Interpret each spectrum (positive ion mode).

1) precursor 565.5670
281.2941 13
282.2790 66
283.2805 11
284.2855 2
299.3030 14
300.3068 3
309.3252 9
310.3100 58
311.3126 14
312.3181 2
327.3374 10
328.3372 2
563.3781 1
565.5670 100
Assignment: Likely N-[2-(hexadecanoylamino)ethyl]octadecanamide, CCCCCCCCCCCCCCCCCC(=O)NCCNC(=O)CCCCCCCCCCCCCCC or a close isomer (C36H72N2O2, [M+H]+). Likely class: Fatty Acyls. Retention time: 9.2 min.
Peak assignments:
281.2941: C18H37N2+
282.2790: C18H36NO+
309.3252: C20H41N2+
310.3100: C20H40NO+
327.3374: C20H43N2O+
565.5670: precursor
Structure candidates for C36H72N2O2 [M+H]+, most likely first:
N-[2-(hexadecanoylamino)ethyl]octadecanamide, CCCCCCCCCCCCCCCCCC(=O)NCCNC(=O)CCCCCCCCCCCCCCC 73%
none of these 27%

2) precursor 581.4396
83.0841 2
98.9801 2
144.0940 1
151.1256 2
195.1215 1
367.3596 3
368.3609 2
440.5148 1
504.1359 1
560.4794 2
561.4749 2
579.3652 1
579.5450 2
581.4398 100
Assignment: Best ion formula, uncertain: C32H62NaO7+. This ion alone may not settle the call. Retention time: 9.2 min.

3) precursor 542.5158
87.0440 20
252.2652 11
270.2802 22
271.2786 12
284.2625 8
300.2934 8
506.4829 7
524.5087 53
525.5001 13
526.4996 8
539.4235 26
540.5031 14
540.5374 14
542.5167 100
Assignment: The ion is C33H68NO4+. This scan alone may not settle the call. Retention time: 9.2 min.

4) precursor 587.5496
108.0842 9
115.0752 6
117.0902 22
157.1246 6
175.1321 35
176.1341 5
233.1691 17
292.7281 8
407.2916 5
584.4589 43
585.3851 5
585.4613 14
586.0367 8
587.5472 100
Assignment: Best ion formula, uncertain: C36H72N2NaO2+. This ion alone may not settle the call. Retention time: 9.2 min.

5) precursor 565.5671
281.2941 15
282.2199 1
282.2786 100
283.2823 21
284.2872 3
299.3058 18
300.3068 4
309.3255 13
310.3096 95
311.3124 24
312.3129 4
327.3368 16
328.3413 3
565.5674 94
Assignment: Likely N-[2-(hexadecanoylamino)ethyl]octadecanamide, CCCCCCCCCCCCCCCCCC(=O)NCCNC(=O)CCCCCCCCCCCCCCC or a close isomer (C36H72N2O2, [M+H]+). Likely class: Fatty Acyls. Retention time: 9.2 min.
Peak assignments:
281.2941: C18H37N2+
282.2786: C18H36NO+
299.3058: C18H39N2O+
309.3255: C20H41N2+
310.3096: C20H40NO+
327.3368: C20H43N2O+
565.5674: precursor
Structure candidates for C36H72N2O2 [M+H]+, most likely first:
N-[2-(hexadecanoylamino)ethyl]octadecanamide, CCCCCCCCCCCCCCCCCC(=O)NCCNC(=O)CCCCCCCCCCCCCCC 73%
none of these 27%

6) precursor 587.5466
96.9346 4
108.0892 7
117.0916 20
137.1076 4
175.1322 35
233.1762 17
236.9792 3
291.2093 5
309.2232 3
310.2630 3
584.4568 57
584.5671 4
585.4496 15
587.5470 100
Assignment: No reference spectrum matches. Formula: undetermined. By mass alone: 137.1076 C8H13N2+, 117.0916 C6H13O2+. Retention time: 9.2 min.

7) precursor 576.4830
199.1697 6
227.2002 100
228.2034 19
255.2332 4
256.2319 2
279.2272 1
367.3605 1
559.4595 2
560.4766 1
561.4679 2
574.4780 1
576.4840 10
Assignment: [M+NH4]+ of C32H62O7; a weak lead is CCCCCCCCCCCC(=O)OCCOCCOCCOCCOC(=O)CCCCCCCCCCC or something close to it. Retention time: 9.2 min.
Peak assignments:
199.1697: C12H23O2+
227.2002: C14H27O2+
576.4840: precursor
Structure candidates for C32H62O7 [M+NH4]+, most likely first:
CCCCCCCCCCCC(=O)OCCOCCOCCOCCOC(=O)CCCCCCCCCCC 66%
none of these 34%

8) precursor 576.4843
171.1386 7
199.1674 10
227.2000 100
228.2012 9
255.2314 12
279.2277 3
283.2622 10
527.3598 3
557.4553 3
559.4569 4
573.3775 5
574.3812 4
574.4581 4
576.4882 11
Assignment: Best ion formula, uncertain: C32H66NO7+. This ion alone may not settle the call. Retention time: 9.2 min.
Peak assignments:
171.1386: C10H19O2+
227.2000: C14H27O2+
255.2314: C16H31O2+
283.2622: C18H35O2+
576.4882: precursor

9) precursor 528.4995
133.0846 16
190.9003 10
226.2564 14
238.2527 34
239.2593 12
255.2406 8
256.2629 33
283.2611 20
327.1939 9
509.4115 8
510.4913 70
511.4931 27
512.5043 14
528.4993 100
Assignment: The ion is C32H66NO4+. Retention time: 9.3 min.

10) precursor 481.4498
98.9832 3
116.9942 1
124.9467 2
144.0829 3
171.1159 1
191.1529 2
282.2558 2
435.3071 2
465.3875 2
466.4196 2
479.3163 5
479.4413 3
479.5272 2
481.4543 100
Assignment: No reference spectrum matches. Formula: undetermined. By mass alone: 171.1159 C13H15+. Retention time: 9.3 min.

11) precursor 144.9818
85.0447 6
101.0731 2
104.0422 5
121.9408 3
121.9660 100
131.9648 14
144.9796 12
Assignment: Reads as inorganic or metal-containing ion. Retention time: 9.3 min.

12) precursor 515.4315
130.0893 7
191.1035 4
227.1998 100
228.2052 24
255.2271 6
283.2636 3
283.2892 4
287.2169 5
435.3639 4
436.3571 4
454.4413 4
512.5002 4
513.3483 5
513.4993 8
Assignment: Likely formula C30H58O6 ([M+H]+, ion C30H59O6+). This scan alone may not settle the call. Retention time: 9.3 min.
Peak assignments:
227.1998: C14H27O2+
Structure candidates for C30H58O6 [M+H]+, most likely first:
2-[2-(2-dodecanoyloxyethoxy)ethoxy]ethyl dodecanoate, CCCCCCCCCCCC(=O)OCCOCCOCCOC(=O)CCCCCCCCCCC 41%
none of these 59%

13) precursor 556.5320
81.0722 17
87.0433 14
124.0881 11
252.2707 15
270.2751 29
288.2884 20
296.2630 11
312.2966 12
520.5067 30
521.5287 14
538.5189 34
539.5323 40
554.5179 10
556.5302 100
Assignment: Best ion formula, uncertain: C34H70NO4+. Retention time: 9.3 min.

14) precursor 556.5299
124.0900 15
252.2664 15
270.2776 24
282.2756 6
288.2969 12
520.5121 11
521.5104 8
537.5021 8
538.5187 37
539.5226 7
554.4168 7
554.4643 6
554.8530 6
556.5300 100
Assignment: The ion is C34H70NO4+. Retention time: 9.3 min.

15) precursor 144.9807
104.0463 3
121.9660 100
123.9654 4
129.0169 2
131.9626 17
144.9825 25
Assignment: Reads as inorganic or metal-containing ion. Retention time: 9.3 min.

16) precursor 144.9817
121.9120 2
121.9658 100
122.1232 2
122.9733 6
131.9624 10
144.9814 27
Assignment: Best ion formula, uncertain: C2H7ClO3P+. This scan alone may not settle the call. Much of the strong signal is not assigned to this ion. Retention time: 9.4 min.

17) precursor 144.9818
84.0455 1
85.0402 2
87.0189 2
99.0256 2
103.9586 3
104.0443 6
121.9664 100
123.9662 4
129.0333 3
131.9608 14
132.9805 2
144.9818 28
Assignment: Reads as inorganic or metal-containing ion. Retention time: 9.4 min.

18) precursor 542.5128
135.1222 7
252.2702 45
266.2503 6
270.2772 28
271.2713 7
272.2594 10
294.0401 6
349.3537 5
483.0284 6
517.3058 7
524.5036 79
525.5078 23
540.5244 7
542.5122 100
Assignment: Likely formula C33H67NO4 ([M+H]+, ion C33H68NO4+). Likely class: Sphingolipids. Retention time: 9.4 min.
Peak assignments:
270.2772: C17H36NO+
272.2594: C16H34NO2+
524.5036: C33H66NO3+ (H2O lost)
542.5122: precursor

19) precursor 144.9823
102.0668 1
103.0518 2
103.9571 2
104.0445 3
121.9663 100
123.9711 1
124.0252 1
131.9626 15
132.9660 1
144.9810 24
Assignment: Reads as inorganic or metal-containing ion. Retention time: 9.4 min.

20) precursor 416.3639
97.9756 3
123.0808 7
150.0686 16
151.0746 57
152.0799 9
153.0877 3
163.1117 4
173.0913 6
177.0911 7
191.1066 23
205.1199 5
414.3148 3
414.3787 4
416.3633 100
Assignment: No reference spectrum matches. Formula: undetermined. By mass alone: 173.0913 C7H13N2O3+, 163.1117 C11H15O+, 123.0808 C8H11O+. Retention time: 9.4 min.

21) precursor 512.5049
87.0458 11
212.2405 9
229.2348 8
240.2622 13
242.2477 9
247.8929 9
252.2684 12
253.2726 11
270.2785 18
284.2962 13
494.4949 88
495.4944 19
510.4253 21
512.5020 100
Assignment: Likely formula C32H65NO3 ([M+H]+, ion C32H66NO3+). Retention time: 9.5 min.
Peak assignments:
242.2477: C15H32NO+
252.2684: C17H34N+
270.2785: C17H36NO+
494.4949: C32H64NO2+ (H2O lost)
512.5020: precursor

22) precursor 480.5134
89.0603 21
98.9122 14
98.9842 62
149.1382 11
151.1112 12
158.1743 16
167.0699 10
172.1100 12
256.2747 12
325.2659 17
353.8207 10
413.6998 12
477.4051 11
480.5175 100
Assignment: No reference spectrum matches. Formula: undetermined. By mass alone: 89.0603 C4H9O2+. Retention time: 9.5 min.

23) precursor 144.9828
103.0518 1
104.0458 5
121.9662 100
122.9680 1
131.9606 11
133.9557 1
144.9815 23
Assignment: Reads as inorganic or metal-containing ion. Retention time: 9.5 min.

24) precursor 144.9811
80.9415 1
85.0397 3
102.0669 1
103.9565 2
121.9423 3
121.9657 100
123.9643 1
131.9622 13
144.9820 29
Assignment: Reads as inorganic or metal-containing ion. Retention time: 9.5 min.

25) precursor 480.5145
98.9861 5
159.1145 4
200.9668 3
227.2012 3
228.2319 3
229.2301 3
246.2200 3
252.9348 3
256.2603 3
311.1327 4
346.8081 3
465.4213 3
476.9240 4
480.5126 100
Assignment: Best ion formula, uncertain: C32H66NO+. This scan alone may not settle the call. Retention time: 9.5 min.

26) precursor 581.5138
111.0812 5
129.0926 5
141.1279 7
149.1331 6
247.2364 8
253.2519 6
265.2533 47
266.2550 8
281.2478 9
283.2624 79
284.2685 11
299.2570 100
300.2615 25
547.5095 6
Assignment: Best ion formula, uncertain: C36H69O5+. Retention time: 9.6 min.
Peak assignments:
111.0812: C7H11O+
141.1279: C9H17O+
149.1331: C11H17+
253.2519: C17H33O+
265.2533: C18H33O+
281.2478: C18H33O2+
283.2624: C18H35O2+
299.2570: C18H35O3+

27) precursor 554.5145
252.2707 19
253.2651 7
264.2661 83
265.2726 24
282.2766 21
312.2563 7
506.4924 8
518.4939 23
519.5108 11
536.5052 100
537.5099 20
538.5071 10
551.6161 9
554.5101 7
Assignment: The ion is C34H68NO4+. This scan alone may not settle the call. Retention time: 9.6 min.

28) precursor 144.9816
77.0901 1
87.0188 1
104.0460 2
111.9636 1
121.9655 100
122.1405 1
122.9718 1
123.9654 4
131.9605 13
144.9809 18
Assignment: Reads as inorganic or metal-containing ion. Retention time: 9.6 min.

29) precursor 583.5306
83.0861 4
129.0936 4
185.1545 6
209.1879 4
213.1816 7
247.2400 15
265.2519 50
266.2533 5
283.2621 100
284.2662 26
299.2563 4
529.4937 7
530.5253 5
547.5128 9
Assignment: The ion is C36H71O5+. This scan alone may not settle the call. Retention time: 9.6 min.
Peak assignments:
83.0861: C6H11+
247.2400: C18H31+
265.2519: C18H33O+
283.2621: C18H35O2+
299.2563: C18H35O3+
529.4937: C36H65O2+ (3 H2O lost)
Structure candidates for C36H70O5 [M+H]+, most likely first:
12-(12-hydroxyoctadecanoyloxy)octadecanoic acid, CCCCCCC(O)CCCCCCCCCCC(=O)OC(CCCCCC)CCCCCCCCCCC(=O)O 26%
12-(7-hydroxyoctadecanoyloxy)octadecanoic acid, CCCCCCCCCCCC(O)CCCCCC(=O)OC(CCCCCC)CCCCCCCCCCC(=O)O 7%
none of these 67%

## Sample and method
Source: Homo sapiens
MS platform: maXis impact HD
Extract: 90% ethanol-water
Method: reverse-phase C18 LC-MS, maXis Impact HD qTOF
Material: stool (fecal swab)
Project: American Gut Phase 1 - Metabolomics
Tags: human, stool, fecal, metabolome
